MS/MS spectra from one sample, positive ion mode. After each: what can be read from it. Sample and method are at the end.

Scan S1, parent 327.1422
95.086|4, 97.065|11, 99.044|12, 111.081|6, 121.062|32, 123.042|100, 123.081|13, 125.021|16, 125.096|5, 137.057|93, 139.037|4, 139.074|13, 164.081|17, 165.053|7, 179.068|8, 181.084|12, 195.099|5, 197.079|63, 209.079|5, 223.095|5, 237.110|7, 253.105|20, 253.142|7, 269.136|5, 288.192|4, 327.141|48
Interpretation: C14H24NaO7+; most likely C14H24O7 as [M+Na]+. No structure assigned. Confidence 0.87. Observed at 5.2 min.
Fragment ions: 327.141 C14H24NaO7+ precursor; 269.136 C12H22NaO5+; 253.142 C12H22NaO4+; 253.105 C11H18NaO5+; 223.095 C10H16NaO4+; 209.079 C9H14NaO4+; 197.079 C8H14NaO4+; 165.053 C7H10NaO3+; 139.074 C6H12NaO2+; 139.037 C5H8NaO3+; 125.096 C8H13O+; 125.021 C4H6NaO3+; 111.081 C7H11O+; 99.044 C5H7O2+; 97.065 C6H9O+

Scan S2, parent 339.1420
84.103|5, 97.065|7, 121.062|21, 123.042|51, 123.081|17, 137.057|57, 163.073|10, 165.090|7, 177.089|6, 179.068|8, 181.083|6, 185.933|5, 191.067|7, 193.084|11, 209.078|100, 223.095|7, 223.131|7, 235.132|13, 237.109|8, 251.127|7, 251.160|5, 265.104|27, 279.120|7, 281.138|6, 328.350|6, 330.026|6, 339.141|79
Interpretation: C15H24NaO7+; most likely C15H24O7 as [M+Na]+. No structure assigned. Confidence 0.88. Observed at 5.3 min.
Fragment ions: 339.141 C15H24NaO7+ precursor; 281.138 C15H21O5+; 279.120 C13H20NaO5+; 235.132 C14H19O3+; 223.131 C11H20NaO3+; 223.095 C10H16NaO4+; 209.078 C9H14NaO4+; 191.067 C9H12NaO3+; 177.089 C9H14NaO2+; 165.090 C8H14NaO2+; 163.073 C8H12NaO2+; 97.065 C6H9O+

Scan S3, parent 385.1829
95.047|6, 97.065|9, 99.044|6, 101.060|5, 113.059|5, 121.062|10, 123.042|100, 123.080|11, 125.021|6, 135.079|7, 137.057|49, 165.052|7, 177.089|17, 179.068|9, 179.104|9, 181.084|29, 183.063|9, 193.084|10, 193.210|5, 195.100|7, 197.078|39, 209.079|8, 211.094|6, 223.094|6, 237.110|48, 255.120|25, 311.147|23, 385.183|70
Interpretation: Tentative composition C17H30NaO8+. Confidence 0.62. Observed at 5.2 min.
Fragment ions: 385.183 C17H30NaO8+ precursor; 311.147 C14H24NaO6+; 255.120 C11H20NaO5+; 223.094 C10H16NaO4+; 211.094 C9H16NaO4+; 209.079 C9H14NaO4+; 197.078 C8H14NaO4+; 183.063 C7H12NaO4+; 179.104 C9H16NaO2+; 177.089 C9H14NaO2+; 165.052 C7H10NaO3+; 135.079 C7H12NaO+; 125.021 C4H6NaO3+; 113.059 C6H9O2+; 101.060 C5H9O2+; 99.044 C5H7O2+; 97.065 C6H9O+; 95.047 C4H8NaO+

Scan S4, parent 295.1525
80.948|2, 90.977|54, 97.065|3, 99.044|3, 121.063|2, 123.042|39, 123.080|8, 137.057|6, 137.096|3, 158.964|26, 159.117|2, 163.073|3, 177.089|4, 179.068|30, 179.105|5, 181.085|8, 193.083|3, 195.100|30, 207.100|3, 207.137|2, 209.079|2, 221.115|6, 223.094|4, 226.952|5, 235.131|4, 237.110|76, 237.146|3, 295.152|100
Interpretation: Tentative composition C14H24NaO5+. Confidence 0.58. Observed at 5.1 min.
Fragment ions: 295.152 C14H24NaO5+ precursor; 237.146 C12H22NaO3+; 235.131 C12H20NaO3+; 223.094 C10H16NaO4+; 221.115 C11H18NaO3+; 179.105 C9H16NaO2+; 177.089 C9H14NaO2+; 137.096 C9H13O+

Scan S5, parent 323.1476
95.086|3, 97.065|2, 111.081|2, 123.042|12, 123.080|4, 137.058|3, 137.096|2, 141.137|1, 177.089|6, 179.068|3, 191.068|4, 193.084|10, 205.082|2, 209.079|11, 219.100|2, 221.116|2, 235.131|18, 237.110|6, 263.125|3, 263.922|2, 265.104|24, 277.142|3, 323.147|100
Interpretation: C15H24NaO6+; most likely C15H24O6 as [M+Na]+. No structure assigned. Confidence 0.88. Observed at 5.2 min.
Fragment ions: 323.147 C15H24NaO6+ precursor; 277.142 C14H22NaO4+; 265.104 C12H18NaO5+; 263.125 C13H20NaO4+; 235.131 C12H20NaO3+; 221.116 C11H18NaO3+; 219.100 C11H16NaO3+; 209.079 C9H14NaO4+; 191.068 C9H12NaO3+; 177.089 C9H14NaO2+; 137.096 C9H13O+; 111.081 C7H11O+; 97.065 C6H9O+; 95.086 C7H11+

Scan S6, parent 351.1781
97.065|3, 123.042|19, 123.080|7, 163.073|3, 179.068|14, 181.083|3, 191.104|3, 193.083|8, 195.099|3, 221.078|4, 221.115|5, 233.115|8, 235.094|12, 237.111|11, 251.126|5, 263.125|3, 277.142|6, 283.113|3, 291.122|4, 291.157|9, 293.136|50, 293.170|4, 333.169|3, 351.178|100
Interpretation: C17H28NaO6+; most likely C17H28O6 as [M+Na]+. No structure assigned. Confidence 0.87. Observed at 5.2 min.
Fragment ions: 351.178 C17H28NaO6+ precursor; 333.169 C17H26NaO5+; 293.136 C14H22NaO5+; 291.157 C15H24NaO4+; 291.122 C14H20NaO5+; 277.142 C14H22NaO4+; 263.125 C13H20NaO4+; 251.126 C12H20NaO4+; 235.094 C11H16NaO4+; 233.115 C12H18NaO3+; 221.115 C11H18NaO3+; 221.078 C10H14NaO4+; 191.104 C10H16NaO2+; 163.073 C8H12NaO2+; 97.065 C6H9O+

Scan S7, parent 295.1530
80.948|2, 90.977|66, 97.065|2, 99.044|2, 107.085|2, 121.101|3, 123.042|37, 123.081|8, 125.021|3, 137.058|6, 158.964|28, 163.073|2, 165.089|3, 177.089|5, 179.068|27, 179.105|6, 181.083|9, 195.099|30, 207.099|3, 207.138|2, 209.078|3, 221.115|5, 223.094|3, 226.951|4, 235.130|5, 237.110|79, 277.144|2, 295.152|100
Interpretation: Tentative composition C14H24NaO5+. Confidence 0.58. Observed at 5.2 min.
Fragment ions: 295.152 C14H24NaO5+ precursor; 235.130 C12H20NaO3+; 221.115 C11H18NaO3+; 179.105 C9H16NaO2+; 177.089 C9H14NaO2+

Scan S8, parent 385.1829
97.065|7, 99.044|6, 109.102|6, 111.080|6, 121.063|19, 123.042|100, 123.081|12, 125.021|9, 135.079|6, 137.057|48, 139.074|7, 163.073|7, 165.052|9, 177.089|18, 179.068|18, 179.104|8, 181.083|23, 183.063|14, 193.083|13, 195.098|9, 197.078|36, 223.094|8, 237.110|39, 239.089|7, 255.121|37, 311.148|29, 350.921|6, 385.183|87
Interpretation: Tentative composition C17H30NaO8+. Confidence 0.62. Observed at 5.1 min.
Fragment ions: 385.183 C17H30NaO8+ precursor; 311.148 C16H23O6+; 255.121 C11H20NaO5+; 239.089 C10H16NaO5+; 223.094 C10H16NaO4+; 197.078 C8H14NaO4+; 183.063 C7H12NaO4+; 179.104 C9H16NaO2+; 177.089 C9H14NaO2+; 165.052 C7H10NaO3+; 163.073 C8H12NaO2+; 139.074 C6H12NaO2+; 135.079 C7H12NaO+; 125.021 C4H6NaO3+; 111.080 C7H11O+; 109.102 C8H13+; 99.044 C5H7O2+; 97.065 C6H9O+

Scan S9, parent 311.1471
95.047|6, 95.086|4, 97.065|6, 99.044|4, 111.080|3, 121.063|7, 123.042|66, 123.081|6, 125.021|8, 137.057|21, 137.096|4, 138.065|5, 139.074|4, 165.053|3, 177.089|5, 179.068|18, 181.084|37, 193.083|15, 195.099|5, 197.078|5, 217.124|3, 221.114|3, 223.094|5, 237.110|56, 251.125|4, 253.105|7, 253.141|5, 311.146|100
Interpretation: C14H24NaO6+; most likely C14H24O6 as [M+Na]+. No structure assigned. Confidence 0.86. Observed at 5.2 min.
Fragment ions: 311.146 C14H24NaO6+ precursor; 253.141 C12H22NaO4+; 253.105 C11H18NaO5+; 251.125 C12H20NaO4+; 223.094 C10H16NaO4+; 177.089 C9H14NaO2+; 165.053 C7H10NaO3+; 139.074 C6H12NaO2+; 137.096 C9H13O+; 125.021 C4H6NaO3+; 111.080 C7H11O+; 99.044 C5H7O2+; 97.065 C6H9O+; 95.086 C7H11+; 95.047 C4H8NaO+

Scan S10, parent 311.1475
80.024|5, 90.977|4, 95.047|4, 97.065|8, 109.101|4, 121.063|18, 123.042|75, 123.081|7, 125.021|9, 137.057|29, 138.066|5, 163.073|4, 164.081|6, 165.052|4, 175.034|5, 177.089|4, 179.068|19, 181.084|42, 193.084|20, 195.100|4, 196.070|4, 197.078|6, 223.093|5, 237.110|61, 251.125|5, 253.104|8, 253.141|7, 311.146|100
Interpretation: C14H24NaO6+; most likely C14H24O6 as [M+Na]+. No structure assigned. Confidence 0.87. Observed at 5.3 min.
Fragment ions: 311.146 C14H24NaO6+ precursor; 253.141 C12H22NaO4+; 253.104 C11H18NaO5+; 251.125 C12H20NaO4+; 223.093 C10H16NaO4+; 197.078 C8H14NaO4+; 177.089 C9H14NaO2+; 165.052 C7H10NaO3+; 163.073 C8H12NaO2+; 125.021 C4H6NaO3+; 109.101 C8H13+; 97.065 C6H9O+; 95.047 C4H8NaO+

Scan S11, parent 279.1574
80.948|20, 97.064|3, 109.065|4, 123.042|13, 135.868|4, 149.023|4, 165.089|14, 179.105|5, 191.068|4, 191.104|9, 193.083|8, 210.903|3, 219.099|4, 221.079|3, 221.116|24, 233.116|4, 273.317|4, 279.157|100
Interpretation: Neutral losses: C2H6O to 233.116. Small ions: 109.065 C7H9O+. Observed at 5.2 min.

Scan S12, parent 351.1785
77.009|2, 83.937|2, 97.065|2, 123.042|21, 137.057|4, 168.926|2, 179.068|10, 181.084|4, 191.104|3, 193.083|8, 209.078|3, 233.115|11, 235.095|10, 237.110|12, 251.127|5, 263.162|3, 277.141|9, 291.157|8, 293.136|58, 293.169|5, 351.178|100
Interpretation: C17H28NaO6+; most likely C17H28O6 as [M+Na]+. No structure assigned. Confidence 0.86. Observed at 5.1 min.
Fragment ions: 351.178 C17H28NaO6+ precursor; 293.136 C14H22NaO5+; 291.157 C15H24NaO4+; 277.141 C14H22NaO4+; 263.162 C14H24NaO3+; 251.127 C12H20NaO4+; 235.095 C11H16NaO4+; 233.115 C12H18NaO3+; 209.078 C9H14NaO4+; 191.104 C10H16NaO2+

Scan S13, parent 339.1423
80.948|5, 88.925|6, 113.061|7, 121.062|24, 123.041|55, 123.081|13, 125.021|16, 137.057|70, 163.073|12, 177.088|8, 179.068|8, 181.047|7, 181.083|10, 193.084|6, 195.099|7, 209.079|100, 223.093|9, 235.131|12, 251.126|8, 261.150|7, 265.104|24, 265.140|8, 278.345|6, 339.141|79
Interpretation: C15H24NaO7+; most likely C15H24O7 as [M+Na]+. No structure assigned. Confidence 0.87. Observed at 5.2 min.
Fragment ions: 339.141 C15H24NaO7+ precursor; 265.140 C13H22NaO4+; 265.104 C12H18NaO5+; 251.126 C12H20NaO4+; 235.131 C12H20NaO3+; 223.093 C10H16NaO4+; 209.079 C9H14NaO4+; 181.047 C7H10NaO4+; 177.088 C9H14NaO2+; 163.073 C8H12NaO2+; 125.021 C4H6NaO3+; 113.061 C6H9O2+

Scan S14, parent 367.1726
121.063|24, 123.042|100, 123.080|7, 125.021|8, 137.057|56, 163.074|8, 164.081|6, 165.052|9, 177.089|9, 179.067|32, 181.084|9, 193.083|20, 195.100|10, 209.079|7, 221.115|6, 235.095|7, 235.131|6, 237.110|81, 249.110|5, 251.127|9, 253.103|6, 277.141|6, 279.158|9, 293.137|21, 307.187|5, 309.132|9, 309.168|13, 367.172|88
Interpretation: C17H28NaO7+; most likely C17H28O7 as [M+Na]+. No structure assigned. Confidence 0.84. Observed at 5.2 min.
Fragment ions: 367.172 C17H28NaO7+ precursor; 309.168 C15H26NaO5+; 309.132 C14H22NaO6+; 293.137 C14H22NaO5+; 279.158 C14H24NaO4+; 277.141 C14H22NaO4+; 249.110 C12H18NaO4+; 235.131 C12H20NaO3+; 235.095 C11H16NaO4+; 221.115 C11H18NaO3+; 209.079 C9H14NaO4+; 177.089 C9H14NaO2+; 165.052 C7H10NaO3+; 163.074 C8H12NaO2+; 125.021 C4H6NaO3+

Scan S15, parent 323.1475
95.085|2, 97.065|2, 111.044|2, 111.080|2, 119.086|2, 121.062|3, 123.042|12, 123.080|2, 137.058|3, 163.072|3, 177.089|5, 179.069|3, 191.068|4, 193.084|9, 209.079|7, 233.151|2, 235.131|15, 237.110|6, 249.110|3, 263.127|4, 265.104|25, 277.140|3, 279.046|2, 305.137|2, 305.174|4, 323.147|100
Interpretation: C15H24NaO6+; most likely C15H24O6 as [M+Na]+. No structure assigned. Confidence 0.87. Observed at 5.1 min.
Fragment ions: 323.147 C15H24NaO6+ precursor; 305.137 C15H22NaO5+; 265.104 C12H18NaO5+; 249.110 C12H18NaO4+; 235.131 C12H20NaO3+; 233.151 C13H22NaO2+; 209.079 C9H14NaO4+; 191.068 C9H12NaO3+; 177.089 C9H14NaO2+; 119.086 C9H11+; 111.080 C7H11O+; 111.044 C6H7O2+; 97.065 C6H9O+; 95.085 C7H11+

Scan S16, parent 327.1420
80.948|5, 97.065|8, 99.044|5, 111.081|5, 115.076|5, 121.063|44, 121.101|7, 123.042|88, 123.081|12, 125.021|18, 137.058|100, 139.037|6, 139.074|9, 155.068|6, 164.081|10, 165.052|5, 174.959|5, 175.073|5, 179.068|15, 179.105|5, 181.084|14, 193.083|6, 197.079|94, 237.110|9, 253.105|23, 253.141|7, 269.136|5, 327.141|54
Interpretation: C14H24NaO7+; most likely C14H24O7 as [M+Na]+. No structure assigned. Confidence 0.87. Observed at 5.1 min.
Fragment ions: 327.141 C14H24NaO7+ precursor; 269.136 C12H22NaO5+; 253.141 C12H22NaO4+; 253.105 C11H18NaO5+; 197.079 C8H14NaO4+; 179.105 C9H16NaO2+; 175.073 C9H12NaO2+; 165.052 C7H10NaO3+; 155.068 C6H12NaO3+; 139.074 C6H12NaO2+; 139.037 C5H8NaO3+; 125.021 C4H6NaO3+; 121.101 C9H13+; 115.076 C6H11O2+; 111.081 C7H11O+; 99.044 C5H7O2+; 97.065 C6H9O+

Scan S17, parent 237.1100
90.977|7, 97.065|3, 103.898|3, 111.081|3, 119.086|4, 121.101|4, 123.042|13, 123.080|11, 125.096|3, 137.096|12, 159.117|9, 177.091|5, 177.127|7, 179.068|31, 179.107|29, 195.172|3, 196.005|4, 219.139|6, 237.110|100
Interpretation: C11H18NaO4+; most likely C11H18O4 as [M+Na]+. No structure assigned. Confidence 0.84. Observed at 5.1 min.
Fragment ions: 179.107 C11H15O2+; 177.091 C11H13O2+; 137.096 C9H13O+; 125.096 C8H13O+; 121.101 C9H13+; 119.086 C9H11+; 111.081 C7H11O+; 97.065 C6H9O+

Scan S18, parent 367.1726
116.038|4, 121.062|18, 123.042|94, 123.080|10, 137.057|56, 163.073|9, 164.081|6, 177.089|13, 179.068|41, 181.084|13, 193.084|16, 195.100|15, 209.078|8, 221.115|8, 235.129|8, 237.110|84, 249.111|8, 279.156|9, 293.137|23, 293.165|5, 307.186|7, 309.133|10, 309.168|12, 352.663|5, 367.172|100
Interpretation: C17H28NaO7+; most likely C17H28O7 as [M+Na]+. No structure assigned. Confidence 0.84. Observed at 5.1 min.
Fragment ions: 367.172 C17H28NaO7+ precursor; 309.168 C15H26NaO5+; 279.156 C14H24NaO4+; 221.115 C11H18NaO3+; 209.078 C9H14NaO4+; 177.089 C9H14NaO2+; 163.073 C8H12NaO2+

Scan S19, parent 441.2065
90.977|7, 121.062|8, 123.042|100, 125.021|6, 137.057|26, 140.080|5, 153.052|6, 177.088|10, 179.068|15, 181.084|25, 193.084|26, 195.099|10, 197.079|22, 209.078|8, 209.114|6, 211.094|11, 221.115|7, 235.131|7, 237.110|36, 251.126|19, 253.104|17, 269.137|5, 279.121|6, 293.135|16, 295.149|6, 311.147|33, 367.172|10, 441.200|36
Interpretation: Likely magnesium adduct ion: MgC17H34N2O8Na+. Confidence 0.56. Observed at 5.2 min.

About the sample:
Acquired on: Q Exactive
Run type: blank
Dataset: Coral Organelles
Tags: Coral, non-targted metabolomics
Accession: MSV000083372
